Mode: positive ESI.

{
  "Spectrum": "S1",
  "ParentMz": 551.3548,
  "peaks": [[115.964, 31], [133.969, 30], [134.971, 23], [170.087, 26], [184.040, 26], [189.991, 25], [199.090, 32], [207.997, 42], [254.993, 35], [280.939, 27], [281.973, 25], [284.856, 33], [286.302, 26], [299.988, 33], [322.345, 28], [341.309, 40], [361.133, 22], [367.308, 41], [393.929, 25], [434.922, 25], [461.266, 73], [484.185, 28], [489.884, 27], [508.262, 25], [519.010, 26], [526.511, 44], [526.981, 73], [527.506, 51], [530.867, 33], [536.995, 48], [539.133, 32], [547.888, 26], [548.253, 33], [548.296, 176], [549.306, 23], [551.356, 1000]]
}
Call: Tentative composition C29H52NaO8+. This ion alone may not settle the call. Observed at 5.0 min.

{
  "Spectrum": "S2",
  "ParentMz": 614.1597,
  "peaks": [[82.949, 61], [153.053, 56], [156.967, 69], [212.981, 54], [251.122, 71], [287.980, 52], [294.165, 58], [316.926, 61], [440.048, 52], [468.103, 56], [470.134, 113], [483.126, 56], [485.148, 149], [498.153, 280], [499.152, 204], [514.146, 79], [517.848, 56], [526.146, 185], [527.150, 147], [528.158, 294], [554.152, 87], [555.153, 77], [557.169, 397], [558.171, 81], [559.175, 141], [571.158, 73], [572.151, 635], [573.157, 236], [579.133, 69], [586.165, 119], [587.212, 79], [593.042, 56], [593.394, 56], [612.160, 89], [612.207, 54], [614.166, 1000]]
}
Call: Losses from the precursor: CO to 586.165, C2H2O to 572.151, C3H2O3 to 528.158. Observed at 3.5 min.

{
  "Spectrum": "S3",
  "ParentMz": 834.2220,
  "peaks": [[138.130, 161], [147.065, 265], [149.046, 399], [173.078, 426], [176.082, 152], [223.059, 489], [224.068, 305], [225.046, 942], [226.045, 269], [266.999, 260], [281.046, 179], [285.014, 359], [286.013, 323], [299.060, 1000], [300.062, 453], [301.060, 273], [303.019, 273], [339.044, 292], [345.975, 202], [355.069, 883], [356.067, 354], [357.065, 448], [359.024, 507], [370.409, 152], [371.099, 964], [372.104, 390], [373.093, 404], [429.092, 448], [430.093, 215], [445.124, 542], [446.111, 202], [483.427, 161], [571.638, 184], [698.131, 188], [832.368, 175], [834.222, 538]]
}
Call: Likely siloxane background ion. Confidence 0.95. Observed at 13.1 min.

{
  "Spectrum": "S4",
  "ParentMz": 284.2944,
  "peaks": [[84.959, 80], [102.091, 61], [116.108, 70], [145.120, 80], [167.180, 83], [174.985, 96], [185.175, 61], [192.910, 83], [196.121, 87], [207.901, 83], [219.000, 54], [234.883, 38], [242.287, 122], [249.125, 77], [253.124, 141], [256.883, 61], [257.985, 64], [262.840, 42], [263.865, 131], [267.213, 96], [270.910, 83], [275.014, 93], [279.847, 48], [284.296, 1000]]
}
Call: Tentative composition C18H38NO+. Observed at 7.5 min.

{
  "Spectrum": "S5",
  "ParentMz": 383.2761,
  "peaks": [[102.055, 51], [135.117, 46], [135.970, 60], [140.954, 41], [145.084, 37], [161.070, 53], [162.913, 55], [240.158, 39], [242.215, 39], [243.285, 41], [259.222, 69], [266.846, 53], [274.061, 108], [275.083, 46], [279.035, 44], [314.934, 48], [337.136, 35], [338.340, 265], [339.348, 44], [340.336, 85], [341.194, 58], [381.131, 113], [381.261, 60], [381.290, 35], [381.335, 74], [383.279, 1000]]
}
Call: Small ions: 135.117 C10H15+, 102.055 C4H8NO2+. Observed at 12.2 min.

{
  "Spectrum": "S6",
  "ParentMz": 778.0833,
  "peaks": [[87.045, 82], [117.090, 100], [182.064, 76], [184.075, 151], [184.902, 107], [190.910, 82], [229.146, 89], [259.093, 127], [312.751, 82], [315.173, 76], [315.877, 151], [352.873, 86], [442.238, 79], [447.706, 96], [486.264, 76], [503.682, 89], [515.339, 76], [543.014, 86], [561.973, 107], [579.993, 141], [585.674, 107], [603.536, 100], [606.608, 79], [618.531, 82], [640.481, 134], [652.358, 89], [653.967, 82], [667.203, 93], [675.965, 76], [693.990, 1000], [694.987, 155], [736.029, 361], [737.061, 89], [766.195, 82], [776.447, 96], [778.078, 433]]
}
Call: Small ions: 87.045 C4H7O2+. Observed at 10.3 min.

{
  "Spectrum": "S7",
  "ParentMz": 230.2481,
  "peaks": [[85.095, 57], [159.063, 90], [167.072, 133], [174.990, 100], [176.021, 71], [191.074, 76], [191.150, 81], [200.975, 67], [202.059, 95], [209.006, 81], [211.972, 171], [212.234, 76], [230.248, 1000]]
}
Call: Tentative composition C14H32NO+. Observed at 3.2 min.

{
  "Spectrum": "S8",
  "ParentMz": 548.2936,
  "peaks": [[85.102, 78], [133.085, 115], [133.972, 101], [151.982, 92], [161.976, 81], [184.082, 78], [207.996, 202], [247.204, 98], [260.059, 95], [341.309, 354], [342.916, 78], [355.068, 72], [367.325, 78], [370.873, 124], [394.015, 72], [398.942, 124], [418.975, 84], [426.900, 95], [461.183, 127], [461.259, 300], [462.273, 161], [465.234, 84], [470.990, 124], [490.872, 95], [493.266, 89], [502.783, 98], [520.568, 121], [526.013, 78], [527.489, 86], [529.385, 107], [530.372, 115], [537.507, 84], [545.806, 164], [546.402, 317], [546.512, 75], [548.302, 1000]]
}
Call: Tentative composition C24H48NNaO9P+. This ion alone may not settle the call. Observed at 5.0 min.

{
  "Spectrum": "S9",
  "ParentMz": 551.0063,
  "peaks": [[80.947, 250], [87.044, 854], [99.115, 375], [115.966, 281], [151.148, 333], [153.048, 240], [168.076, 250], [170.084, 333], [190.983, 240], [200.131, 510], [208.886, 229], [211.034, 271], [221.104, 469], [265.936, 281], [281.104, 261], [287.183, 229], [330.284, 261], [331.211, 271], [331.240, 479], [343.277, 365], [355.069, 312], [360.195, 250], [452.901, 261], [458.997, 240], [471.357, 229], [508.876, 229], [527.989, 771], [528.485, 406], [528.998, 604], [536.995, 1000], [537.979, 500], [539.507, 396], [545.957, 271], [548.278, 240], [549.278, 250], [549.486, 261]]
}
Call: Small ions: 151.148 C11H19+, 87.044 C4H7O2+. Observed at 11.9 min.

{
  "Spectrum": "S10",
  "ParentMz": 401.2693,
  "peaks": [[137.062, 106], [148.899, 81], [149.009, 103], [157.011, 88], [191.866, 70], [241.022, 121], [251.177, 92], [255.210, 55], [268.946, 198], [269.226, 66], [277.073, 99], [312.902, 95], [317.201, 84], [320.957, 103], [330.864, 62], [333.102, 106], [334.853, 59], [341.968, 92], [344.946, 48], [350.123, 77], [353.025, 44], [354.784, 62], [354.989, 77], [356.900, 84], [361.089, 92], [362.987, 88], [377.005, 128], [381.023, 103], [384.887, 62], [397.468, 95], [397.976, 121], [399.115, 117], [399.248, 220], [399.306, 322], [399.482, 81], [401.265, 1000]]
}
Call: Tentative composition C23H38NaO4+. This ion alone may not settle the call. Observed at 5.8 min.

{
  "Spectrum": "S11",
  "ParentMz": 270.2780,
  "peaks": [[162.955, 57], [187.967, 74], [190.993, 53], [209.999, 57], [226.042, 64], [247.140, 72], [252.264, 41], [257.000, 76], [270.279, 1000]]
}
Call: Tentative composition C17H36NO+. This scan alone may not settle the call. Observed at 8.6 min.

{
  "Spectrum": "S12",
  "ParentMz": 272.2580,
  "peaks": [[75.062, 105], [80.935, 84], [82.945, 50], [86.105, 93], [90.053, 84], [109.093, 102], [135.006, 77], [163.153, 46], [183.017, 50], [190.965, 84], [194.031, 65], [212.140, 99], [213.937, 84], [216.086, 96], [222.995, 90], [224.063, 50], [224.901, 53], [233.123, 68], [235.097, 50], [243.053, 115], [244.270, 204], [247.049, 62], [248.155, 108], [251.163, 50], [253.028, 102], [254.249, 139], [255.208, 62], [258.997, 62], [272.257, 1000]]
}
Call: Tentative composition C16H34NO2+. Observed at 4.6 min.

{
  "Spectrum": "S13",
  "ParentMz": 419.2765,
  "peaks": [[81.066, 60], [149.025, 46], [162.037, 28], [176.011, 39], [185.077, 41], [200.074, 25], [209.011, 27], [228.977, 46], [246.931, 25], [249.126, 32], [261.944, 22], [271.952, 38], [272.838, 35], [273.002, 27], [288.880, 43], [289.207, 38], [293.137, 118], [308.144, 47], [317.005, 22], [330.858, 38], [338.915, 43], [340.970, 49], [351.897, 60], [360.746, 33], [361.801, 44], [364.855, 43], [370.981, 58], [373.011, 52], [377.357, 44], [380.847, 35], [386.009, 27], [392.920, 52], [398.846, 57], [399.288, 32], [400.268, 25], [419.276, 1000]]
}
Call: Tentative composition C23H40NaO5+. This ion alone may not settle the call. Observed at 5.0 min.

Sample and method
Organism: Mus musculus
Mass spectrometer: maXis
Study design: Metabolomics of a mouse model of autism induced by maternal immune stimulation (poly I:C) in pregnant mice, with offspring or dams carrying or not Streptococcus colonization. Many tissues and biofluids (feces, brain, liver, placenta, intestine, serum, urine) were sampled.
Run details: treatment: saline, no Streptococcus; material: fluid
Dataset: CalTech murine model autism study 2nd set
